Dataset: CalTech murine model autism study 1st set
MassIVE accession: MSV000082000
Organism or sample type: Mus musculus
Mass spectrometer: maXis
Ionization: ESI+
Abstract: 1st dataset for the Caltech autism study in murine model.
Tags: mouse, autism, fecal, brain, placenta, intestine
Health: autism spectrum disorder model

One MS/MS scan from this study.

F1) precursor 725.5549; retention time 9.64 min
86.0943	6
124.9986	5
160.9973	7
184.0727	53	C5H15NO4P+
315.9809	7
364.2950	5	C19H43NO3P+
423.1701	6
497.0112	5
517.6722	7
542.4902	15	C36H64NO2+
543.5029	8
549.7615	5
587.5130	5
616.2466	5
666.4860	30	C38H69NO6P+ loss of C3H9N
667.4882	16	C38H70NO6P+•
722.3688	6
725.5562	100	precursor
Assignment: Tentatively the lipid SM 36:4;O2 (C41H77N2O6P, [M+H]+). (p = 0.58)
